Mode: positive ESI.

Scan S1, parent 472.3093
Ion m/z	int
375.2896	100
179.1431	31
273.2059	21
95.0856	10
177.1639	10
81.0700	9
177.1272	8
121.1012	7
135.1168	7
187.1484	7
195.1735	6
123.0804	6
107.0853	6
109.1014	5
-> Ion formula probably C25H46NO5S+. RT = 663 s.
Peak formulas, by exact mass: 81.0700: C6H9+; 95.0856: C7H11+; 107.0853: C8H11+; 109.1014: C8H13+; 121.1012: C9H13+; 123.0804: C8H11O+; 135.1168: C10H15+; 177.1272: C12H17O+; 177.1639: C13H21+; 179.1431: C12H19O+; 187.1484: C14H19+; 195.1735: C13H23O+; 273.2059: C15H29O4+; 375.2896: C24H39O3+ (loss of CH7NO2S)

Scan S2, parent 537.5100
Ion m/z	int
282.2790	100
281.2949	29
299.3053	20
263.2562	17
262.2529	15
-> Ranked ion formulas (unconfirmed): C32H65N4O2+ (score 0.20, explains 80%). RT = 781 s

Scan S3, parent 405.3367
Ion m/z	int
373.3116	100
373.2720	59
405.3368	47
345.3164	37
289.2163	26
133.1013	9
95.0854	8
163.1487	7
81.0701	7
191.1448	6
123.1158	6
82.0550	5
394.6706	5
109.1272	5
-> Ion formula probably C26H45O3+. RT = 720 s.
Peak formulas, by exact mass: 81.0701: C6H9+; 95.0854: C7H11+; 133.1013: C10H13+; 163.1487: C12H19+; 289.2163: C19H29O2+; 345.3164: C24H41O+ (loss of C2H4O2); 373.3116: C25H41O2+ (loss of CH4O); 405.3368: precursor
Ranked candidates for C26H44O3 [M+H]+: 11% CCC1CCCCC1(C)C1CCC2(C)C(CCCC(=O)OC)CCC2C1C(C)=O; 6% COCCCCC1CCC2C3CCC4CC5(CCC4(C)C3CCC12C)OCCO5; 6% CCC1CCC2(C)C(C(C)CCC(=O)OC)CCC2C1CCC1CCCC(=O)C1; 6% COCOC(=O)CCC(C)C1CCC2C3CCC4CCCCC4(C)C3CCC12C; 71% something else

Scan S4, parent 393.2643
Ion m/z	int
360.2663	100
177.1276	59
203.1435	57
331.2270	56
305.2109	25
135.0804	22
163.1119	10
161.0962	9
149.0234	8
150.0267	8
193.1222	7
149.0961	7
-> Ion formula probably C23H37O5+. RT = 711 s.
Peak formulas, by exact mass: 135.0804: C9H11O+; 149.0234: C8H5O3+; 149.0961: C10H13O+; 161.0962: C11H13O+; 163.1119: C11H15O+; 177.1276: C12H17O+; 193.1222: C12H17O2+; 203.1435: C14H19O+; 305.2109: C19H29O3+ (loss of C4H8O2); 331.2270: C21H31O3+ (loss of C2H6O2)

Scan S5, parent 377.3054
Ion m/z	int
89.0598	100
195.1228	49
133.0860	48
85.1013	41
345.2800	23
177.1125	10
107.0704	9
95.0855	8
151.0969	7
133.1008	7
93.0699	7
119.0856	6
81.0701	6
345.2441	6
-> Ion formula probably C24H41O3+. RT = 653 s.
Peak formulas, by exact mass: 81.0701: C6H9+; 85.1013: C6H13+; 93.0699: C7H9+; 95.0855: C7H11+; 107.0704: C4H11O3+; 119.0856: C9H11+; 133.1008: C10H13+; 345.2800: C23H37O2+ (loss of CH4O)

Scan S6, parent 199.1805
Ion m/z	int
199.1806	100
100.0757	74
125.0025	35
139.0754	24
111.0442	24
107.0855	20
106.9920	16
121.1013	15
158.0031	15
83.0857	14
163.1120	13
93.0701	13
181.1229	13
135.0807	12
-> C11H23N2O+; most likely C11H22N2O as [M+H]+. No structure assigned. RT = 885 s

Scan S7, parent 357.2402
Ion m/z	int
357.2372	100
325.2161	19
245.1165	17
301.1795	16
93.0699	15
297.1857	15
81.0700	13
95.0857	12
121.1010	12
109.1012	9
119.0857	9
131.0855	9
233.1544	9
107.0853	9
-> Fragments with one fitting formula: 131.0855 C10H11+, 121.1010 C9H13+, 119.0857 C9H11+, 109.1012 C8H13+, 107.0853 C8H11+, 95.0857 C7H11+, 93.0699 C7H9+, 81.0700 C6H9+. RT = 663 s

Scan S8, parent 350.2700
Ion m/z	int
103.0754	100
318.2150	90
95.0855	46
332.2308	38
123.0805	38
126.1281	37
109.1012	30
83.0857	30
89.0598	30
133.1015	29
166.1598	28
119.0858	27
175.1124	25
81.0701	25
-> Fragments with one fitting formula: 133.1015 C10H13+, 126.1281 C8H16N+, 123.0805 C8H11O+, 119.0858 C9H11+, 109.1012 C8H13+, 103.0754 C5H11O2+, 95.0855 C7H11+, 89.0598 C4H9O2+, 83.0857 C6H11+, 81.0701 C6H9+. Possible markers: 89.0598 (polyethylene glycol unit). RT = 687 s

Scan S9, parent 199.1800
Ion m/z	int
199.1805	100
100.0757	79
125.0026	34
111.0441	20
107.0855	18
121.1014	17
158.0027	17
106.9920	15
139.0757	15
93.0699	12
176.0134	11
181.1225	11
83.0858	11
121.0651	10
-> Ion formula probably C11H23N2O+. A better scan would help confirm this. RT = 811 s

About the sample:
Source given for the study: environmental samples
Mass spectrometer: Q Exactive
Sample: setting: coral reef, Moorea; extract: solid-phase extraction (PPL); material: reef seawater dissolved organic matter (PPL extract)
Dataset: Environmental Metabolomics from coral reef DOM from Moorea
